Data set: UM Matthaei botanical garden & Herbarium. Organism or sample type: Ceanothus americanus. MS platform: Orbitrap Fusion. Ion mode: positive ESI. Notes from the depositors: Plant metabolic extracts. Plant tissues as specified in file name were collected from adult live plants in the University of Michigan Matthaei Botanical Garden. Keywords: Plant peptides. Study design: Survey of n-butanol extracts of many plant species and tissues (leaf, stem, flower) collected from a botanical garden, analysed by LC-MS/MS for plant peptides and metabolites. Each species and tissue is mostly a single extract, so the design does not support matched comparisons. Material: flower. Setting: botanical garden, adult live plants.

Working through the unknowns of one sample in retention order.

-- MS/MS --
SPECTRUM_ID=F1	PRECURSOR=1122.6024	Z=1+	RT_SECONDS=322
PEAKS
83.050 94 (C5H7O+), 85.029 999 (C4H5O2+), 91.040 28,
97.029 91 (C5H5O2+), 101.060 24, 109.029 33,
111.044 184 (C6H7O2+), 127.039 203 (C6H7O3+), 128.039 19,
129.054 741 (C6H9O3+), 145.049 396 (C6H9O4+), 147.065 165 (C6H11O4+),
163.060 195 (C6H11O5+), 173.187 19, 203.180 43 (C15H23+),
205.158 25, 249.187 23, 255.086 115 (C12H15O6+),
273.096 115 (C12H17O7+), 309.082 30, 309.117 582 (C12H21O9+),
325.110 126 (C22H15NO2+•), 409.184 25, 409.346 42 (C29H45O+),
437.340 65 (C30H45O2+), 704.588 24, 956.741 27,
974.260 29
Annotation: [M+NH4]+ of C54H88O23; a weak lead is CC1OC(OC2C(CO)OC(OC3CCC4(C)C(CCC5(C)C4CC=C4C6CC(C)(C)CCC6(C(=O)OC6OC(COC7OC(CO)C(O)C(O)C7O)C(O)C(O)C6O)CCC45C)C3(C)CO)C(O)C2O)C(O)C(O)C1O or something close to it. Likely class: Prenol lipids. Confidence 0.52.

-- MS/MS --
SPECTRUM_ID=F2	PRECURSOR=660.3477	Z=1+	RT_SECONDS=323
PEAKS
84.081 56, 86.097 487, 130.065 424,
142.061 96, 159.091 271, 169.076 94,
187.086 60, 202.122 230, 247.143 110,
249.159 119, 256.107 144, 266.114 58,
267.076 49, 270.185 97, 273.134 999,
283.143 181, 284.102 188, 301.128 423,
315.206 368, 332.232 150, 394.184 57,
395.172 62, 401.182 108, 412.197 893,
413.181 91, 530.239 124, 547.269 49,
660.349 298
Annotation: Fragments with one fitting formula: 159.091 C10H11N2+, 142.061 C5H8N3O2+, 130.065 C9H8N+, 86.097 C5H12N+, 84.081 C5H10N+. Tentative formulas, best first: C34H50N3O10+ 0.11.

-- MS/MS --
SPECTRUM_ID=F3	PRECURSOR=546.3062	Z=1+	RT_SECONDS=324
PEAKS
86.097 999 (C5H12N+), 130.065 241 (C9H8N+), 159.091 596 (C10H11N2+),
170.060 80 (C11H8NO+), 186.078 74, 187.086 95 (C11H11N2O+),
198.127 72 (C14H16N+), 202.122 240 (C13H16NO+), 204.113 63 (C11H14N3O+),
247.143 52 (C14H19N2O2+), 249.159 55 (C14H21N2O2+), 255.148 58 (C16H19N2O+),
270.159 93 (C16H20N3O+), 272.175 105 (C16H22N3O+), 281.128 266 (C17H17N2O2+),
284.139 46 (C16H18N3O2+), 298.154 343 (C17H20N3O2+), 315.206 126 (C19H27N2O2+),
360.227 65 (C20H30N3O3+), 388.223 431 (C21H30N3O4+), 411.238 75 (C23H31N4O3+),
415.211 87 (C25H27N4O2+), 416.196 120 (C25H26N3O3+), 433.223 48 (C25H29N4O3+),
518.312 74 (C30H40N5O3+ loss of CO), 528.295 76 (C31H38N5O3+ loss of H2O), 529.280 150 (C31H37N4O4+ loss of NH3),
546.306 172 (C31H40N5O4+ (precursor))
Annotation: Likely formula C31H39N5O4 ([M+H]+, ion C31H40N5O4+). Likely class: Carboxylic acids and derivatives. Confidence 0.79.

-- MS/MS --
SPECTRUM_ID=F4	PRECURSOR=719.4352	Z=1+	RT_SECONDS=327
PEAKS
73.029 370 (C3H5O2+), 81.070 111 (C6H9+), 95.086 172 (C7H11+),
97.029 432 (C5H5O2+), 109.101 422 (C8H13+), 115.039 427 (C5H7O3+),
119.085 126 (C9H11+), 121.101 213 (C9H13+), 123.117 999 (C9H15+),
133.049 135 (C5H9O4+), 133.101 167 (C10H13+), 135.116 267 (C10H15+),
137.132 149 (C10H17+), 149.132 214 (C11H17+), 159.116 108 (C12H15+),
161.132 140 (C12H17+), 163.149 124 (C12H19+), 187.148 150 (C14H19+),
189.163 154 (C14H21+), 191.179 188 (C14H23+), 201.162 137,
203.179 245 (C15H23+), 211.060 199 (C10H11O5+), 247.169 265 (C16H23O2+),
315.232 195 (C21H31O2+), 419.330 123 (C30H43O+), 437.341 555 (C30H45O2+),
455.351 819 (C30H47O3+)
Annotation: Likely formula C40H62O11 ([M+H]+, ion C40H63O11+). Confidence 0.83.

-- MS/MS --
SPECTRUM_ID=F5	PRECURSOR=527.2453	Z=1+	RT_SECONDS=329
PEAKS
134.096 25, 279.191 48, 307.066 18 (C11H15O10+),
358.385 17, 423.237 22, 441.244 57 (C21H38NaO8+ loss of C3H2O3),
465.243 51 (C23H38NaO8+ loss of CH2O3), 483.256 290 (C23H40NaO9+ loss of CO2), 509.235 300 (C24H38NaO10+ loss of H2O),
527.245 999 (C24H40NaO11+ (precursor))
Annotation: Likely formula C24H40O11 ([M+Na]+, ion C24H40NaO11+). Confidence 0.73.

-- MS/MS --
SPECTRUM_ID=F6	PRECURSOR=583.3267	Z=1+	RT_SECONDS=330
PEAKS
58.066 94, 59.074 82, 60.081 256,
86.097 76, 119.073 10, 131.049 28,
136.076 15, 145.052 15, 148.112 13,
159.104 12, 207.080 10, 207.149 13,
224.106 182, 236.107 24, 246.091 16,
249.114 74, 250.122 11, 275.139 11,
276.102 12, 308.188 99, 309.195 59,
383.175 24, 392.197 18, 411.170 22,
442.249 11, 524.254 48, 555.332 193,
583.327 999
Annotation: Precursor loses CO to 555.332, C3H9N to 524.254. Fragments with one fitting formula: 136.076 C8H10NO+, 86.097 C5H12N+, 60.081 C3H10N+, 58.066 C3H8N+.

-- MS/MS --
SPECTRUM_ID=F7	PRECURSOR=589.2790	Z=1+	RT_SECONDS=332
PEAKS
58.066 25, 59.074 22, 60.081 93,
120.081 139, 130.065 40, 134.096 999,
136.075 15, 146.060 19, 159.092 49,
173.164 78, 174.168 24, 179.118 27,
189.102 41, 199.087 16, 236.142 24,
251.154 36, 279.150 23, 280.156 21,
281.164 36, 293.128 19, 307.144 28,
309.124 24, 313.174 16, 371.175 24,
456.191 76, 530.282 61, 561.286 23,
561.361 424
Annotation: Fragments with one fitting formula: 134.096 C9H12N+, 120.081 C8H10N+, 60.081 C3H10N+.

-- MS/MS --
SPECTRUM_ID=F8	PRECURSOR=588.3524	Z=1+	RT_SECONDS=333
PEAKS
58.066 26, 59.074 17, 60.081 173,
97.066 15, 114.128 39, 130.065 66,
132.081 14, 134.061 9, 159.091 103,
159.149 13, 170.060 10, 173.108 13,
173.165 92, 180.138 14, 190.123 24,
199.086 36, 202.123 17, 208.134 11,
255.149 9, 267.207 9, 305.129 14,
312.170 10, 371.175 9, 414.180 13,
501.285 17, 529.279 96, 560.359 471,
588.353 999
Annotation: Precursor loses CO to 560.359, C3H9N to 529.279. Fragments with one fitting formula: 159.091 C10H11N2+, 130.065 C9H8N+, 114.128 C7H16N+, 60.081 C3H10N+, 58.066 C3H8N+.

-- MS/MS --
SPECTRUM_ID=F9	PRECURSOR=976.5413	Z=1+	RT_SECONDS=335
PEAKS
71.050 55 (C4H7O+), 85.029 869 (C4H5O2+), 91.039 53 (C3H7O3+),
97.029 142 (C5H5O2+), 109.029 42 (C6H5O2+), 109.102 58 (C8H13+),
125.096 44 (C8H13O+), 127.039 406 (C6H7O3+), 129.055 156 (C6H9O3+),
135.116 39, 145.049 999 (C6H9O4+), 147.065 82 (C6H11O4+),
163.060 456 (C6H11O5+), 177.163 44 (C13H21+), 191.179 39,
203.179 77 (C15H23+), 205.158 56 (C14H21O+), 289.092 38,
325.112 219 (C12H21O10+), 358.245 39, 409.346 181 (C29H45O+),
435.325 63 (C30H43O2+), 437.342 89 (C30H45O2+), 453.337 72 (C30H45O3+),
455.351 65 (C30H47O3+), 471.346 56 (C30H47O4+), 472.353 37,
473.361 38
Annotation: [M+NH4]+ of C48H78O19; a weak lead is CC1(C)CCC2(C(=O)O)CCC3(C)C(=CCC4C5(C)CCC(OC6OC(CO)C(O)C(OC7OC(CO)C(O)C(O)C7O)C6OC6OC(CO)C(O)C(O)C6O)C(C)(CO)C5CCC43C)C2C1 or something close to it. Likely class: Prenol lipids. Confidence 0.52.

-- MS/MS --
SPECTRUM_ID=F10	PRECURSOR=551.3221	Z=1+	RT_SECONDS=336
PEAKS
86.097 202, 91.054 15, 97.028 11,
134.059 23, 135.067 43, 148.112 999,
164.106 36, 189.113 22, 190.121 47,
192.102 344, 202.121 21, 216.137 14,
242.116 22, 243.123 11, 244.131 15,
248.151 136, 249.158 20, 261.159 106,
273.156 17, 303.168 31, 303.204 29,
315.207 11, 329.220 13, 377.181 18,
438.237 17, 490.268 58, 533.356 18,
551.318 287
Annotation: Fragments with one fitting formula: 148.112 C10H14N+, 86.097 C5H12N+.

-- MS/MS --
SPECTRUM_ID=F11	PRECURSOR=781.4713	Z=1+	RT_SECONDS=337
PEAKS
69.070 235 (C5H9+), 81.070 233 (C6H9+), 85.029 339 (C4H5O2+),
95.086 495 (C7H11+), 107.086 180 (C8H11+), 109.101 999 (C8H13+),
121.101 337 (C9H13+), 123.117 568 (C9H15+), 133.101 164 (C10H13+),
135.117 483 (C10H15+), 137.132 361 (C10H17+), 145.049 171 (C6H9O4+),
149.132 238 (C11H17+), 159.117 156 (C12H15+), 161.132 155 (C12H17+),
163.075 165 (C10H11O2+), 163.148 205 (C12H19+), 175.148 194 (C13H19+),
187.148 296 (C14H19+), 189.163 176 (C14H21+), 191.179 246 (C14H23+),
201.163 196 (C15H21+), 203.179 190 (C15H23+), 245.153 224 (C16H21O2+),
247.169 171 (C16H23O2+), 369.278 803 (C25H37O2+), 437.340 616 (C30H45O2+),
617.402 308 (C36H57O8+)
Annotation: Likely formula C42H68O13 ([M+H]+, ion C42H69O13+). Confidence 0.85.

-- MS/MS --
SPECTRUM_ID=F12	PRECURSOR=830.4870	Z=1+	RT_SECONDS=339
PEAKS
71.050 187 (C4H7O+), 75.045 69 (C3H7O2+), 85.029 524 (C4H5O2+),
95.086 55 (C7H11+), 107.086 58 (C8H11+), 109.101 74 (C8H13+),
111.044 53 (C6H7O2+), 123.117 62 (C9H15+), 125.096 132 (C8H13O+),
127.039 56 (C6H7O3+), 129.054 300 (C6H9O3+), 133.101 73 (C10H13+),
135.117 60 (C10H15+), 147.065 191 (C6H11O4+), 191.179 218 (C14H23+),
201.128 71 (C14H17O+), 217.123 73 (C14H17O2+), 245.116 151 (C15H17O3+),
405.314 227 (C29H41O+), 423.326 249 (C29H43O2+), 433.310 388 (C30H41O2+),
441.335 86 (C29H45O3+), 451.320 914 (C30H43O3+), 469.330 999 (C30H45O4+),
487.342 242 (C30H47O5+), 535.337 55, 561.357 112,
579.366 103
Annotation: Likely formula C42H68O15 ([M+NH4]+, ion C42H72NO15+). Confidence 0.84.
Candidates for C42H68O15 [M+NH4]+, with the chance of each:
  CC1OC(OC(=O)C23CCC(C)(C)CC2C2=CCC4C5(C)CC(O)C(OC6OC(CO)C(O)C(O)C6O)C(C)(C)C5C(O)CC4(C)C2(C)CC3O)C(O)C(O)C1O 10%
  not listed 90%

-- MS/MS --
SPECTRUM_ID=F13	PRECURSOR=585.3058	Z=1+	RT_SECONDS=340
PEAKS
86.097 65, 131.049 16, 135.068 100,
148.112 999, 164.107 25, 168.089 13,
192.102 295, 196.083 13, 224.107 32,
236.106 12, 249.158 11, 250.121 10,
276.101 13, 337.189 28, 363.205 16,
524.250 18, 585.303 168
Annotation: Fragments with one fitting formula: 148.112 C10H14N+, 86.097 C5H12N+.

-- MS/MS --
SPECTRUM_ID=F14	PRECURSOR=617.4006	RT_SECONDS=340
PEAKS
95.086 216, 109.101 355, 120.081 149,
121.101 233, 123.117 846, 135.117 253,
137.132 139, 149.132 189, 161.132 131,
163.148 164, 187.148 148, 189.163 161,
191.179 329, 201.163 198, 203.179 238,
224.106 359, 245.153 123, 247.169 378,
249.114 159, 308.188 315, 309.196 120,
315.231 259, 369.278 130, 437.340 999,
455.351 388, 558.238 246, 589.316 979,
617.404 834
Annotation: Fragments with one fitting formula: 163.148 C12H19+, 161.132 C12H17+, 149.132 C11H17+, 137.132 C10H17+, 135.117 C10H15+, 123.117 C9H15+, 121.101 C9H13+, 120.081 C8H10N+, 109.101 C8H13+, 95.086 C7H11+.

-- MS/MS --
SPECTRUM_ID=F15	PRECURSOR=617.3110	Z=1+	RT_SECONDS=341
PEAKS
58.066 87 (C3H8N+), 60.081 251 (C3H10N+), 81.070 117 (C6H9+),
85.029 176 (C4H5O2+), 95.086 160 (C7H11+), 109.101 307 (C8H13+),
120.081 102 (C8H10N+), 121.101 166 (C9H13+), 123.117 653 (C9H15+),
133.101 94 (C10H13+), 135.117 169 (C10H15+), 137.132 98 (C10H17+),
145.050 92 (C6H9O4+), 149.132 166 (C11H17+), 161.132 106 (C12H17+),
163.148 106 (C12H19+), 187.148 158 (C14H19+), 189.164 105 (C14H21+),
191.179 206 (C14H23+), 201.163 102 (C15H21+), 203.179 155 (C15H23+),
224.106 191 (C15H14NO+), 247.169 156 (C16H23O2+), 315.232 129 (C21H31O2+),
437.340 464, 455.351 104, 589.314 202 (C37H41N4O3+ loss of CO),
617.312 999 (C38H41N4O4+ (precursor))
Annotation: Ion formula probably C38H41N4O4+. A better scan would help confirm this. Confidence 0.70.

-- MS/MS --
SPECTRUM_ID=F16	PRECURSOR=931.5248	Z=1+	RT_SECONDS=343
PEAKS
73.029 208 (C3H5O2+), 75.045 481 (C3H7O2+), 85.029 677 (C4H5O2+),
97.029 311 (C5H5O2+), 101.060 238 (C5H9O2+), 109.101 154 (C8H13+),
111.044 237 (C6H7O2+), 115.039 264 (C5H7O3+), 123.117 170 (C9H15+),
127.039 240 (C6H7O3+), 129.055 378 (C6H9O3+), 133.049 385 (C5H9O4+),
135.117 126 (C10H15+), 145.049 352 (C6H9O4+), 147.065 499 (C6H11O4+),
163.060 124 (C6H11O5+), 225.076 144 (C11H13O5+), 243.085 135 (C11H15O6+),
313.252 126 (C22H33O+), 355.262 375 (C24H35O2+), 373.273 785 (C24H37O3+),
391.282 133 (C24H39O4+), 399.289 326 (C26H39O3+), 417.299 999 (C26H41O4+),
437.340 304 (C30H45O2+), 455.350 586 (C30H47O3+), 473.362 774 (C30H49O4+),
813.425 642 (C41H65O16+)
Annotation: Likely formula C47H78O18 ([M+H]+, ion C47H79O18+). Confidence 0.81.
Candidates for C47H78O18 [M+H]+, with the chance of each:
  Hoduloside VII, CC1OC(OC2C(OC3CCC4(C)C(CCC5(C)C4CCC4C(C(C)(O)CC=CC(C)(C)O)C(=O)CC45COC4OC(CO)C(O)C(O)C4O)C3(C)C)OCC(O)C2O)C(O)C(O)C1O 20%
  CC1OC(OC2C(OC3CCC4(C)C(CCC5(C)C4CC(=O)C4C(C6(O)CCC(C(C)(C)O)C6O)CCC45C)C3(C)C)OCC(O)C2OC2OC(CO)C(O)C(O)C2O)C(O)C(O)C1O 5%
  not listed 75%

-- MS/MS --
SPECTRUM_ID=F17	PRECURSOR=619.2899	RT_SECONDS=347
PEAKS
95.086 122 (C7H11+), 107.086 70 (C8H11+), 109.101 290 (C8H13+),
121.101 171 (C9H13+), 123.117 168 (C9H15+), 133.101 102 (C10H13+),
135.117 148 (C10H15+), 137.132 102 (C10H17+), 148.112 189 (C10H14N+),
149.132 131 (C11H17+), 159.117 76 (C12H15+), 161.132 85 (C12H17+),
163.148 106 (C12H19+), 177.164 115 (C13H21+), 187.148 125 (C14H19+),
189.163 130 (C14H21+), 191.179 214 (C14H23+), 192.102 94 (C11H14NO2+),
201.163 88 (C15H21+), 203.179 128 (C15H23+), 247.169 93 (C16H23O2+),
315.231 109 (C21H31O2+), 369.280 69, 371.293 392,
383.294 137, 421.345 105, 439.356 999,
457.367 85
Annotation: Likely formula C37H38N4O5 ([M+H]+, ion C37H39N4O5+). A better scan would help confirm this. Confidence 0.72.

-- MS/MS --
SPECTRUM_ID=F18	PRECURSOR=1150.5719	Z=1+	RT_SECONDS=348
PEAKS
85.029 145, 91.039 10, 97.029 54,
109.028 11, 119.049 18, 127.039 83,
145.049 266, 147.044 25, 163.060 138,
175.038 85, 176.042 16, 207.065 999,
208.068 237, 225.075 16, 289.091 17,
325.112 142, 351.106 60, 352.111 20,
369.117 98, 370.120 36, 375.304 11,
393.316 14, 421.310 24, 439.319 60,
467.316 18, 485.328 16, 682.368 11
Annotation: Fragments with one fitting formula: 97.029 C5H5O2+, 85.029 C4H5O2+.

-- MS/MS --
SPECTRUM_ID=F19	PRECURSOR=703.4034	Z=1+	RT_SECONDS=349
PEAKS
81.070 180 (C6H9+), 85.029 300 (C4H5O2+), 95.086 310 (C7H11+),
105.018 179 (C3H5O4+), 107.086 144 (C8H11+), 109.029 206 (C6H5O2+),
109.101 451 (C8H13+), 121.101 285 (C9H13+), 123.117 920 (C9H15+),
127.039 458 (C6H7O3+), 135.117 341 (C10H15+), 137.132 249 (C10H17+),
145.049 187 (C6H9O4+), 147.117 148 (C11H15+), 149.132 247 (C11H17+),
159.029 177 (C6H7O5+), 161.132 179 (C12H17+), 163.148 162 (C12H19+),
187.148 201 (C14H19+), 189.163 205 (C14H21+), 191.179 326 (C14H23+),
201.163 205 (C15H21+), 203.179 269 (C15H23+), 245.153 157 (C16H21O2+),
247.169 369 (C16H23O2+), 315.231 160 (C21H31O2+), 419.330 140 (C30H43O+),
437.341 999 (C30H45O2+)
Annotation: Ion formula probably C39H59O11+. A better scan would help confirm this. Confidence 0.77.
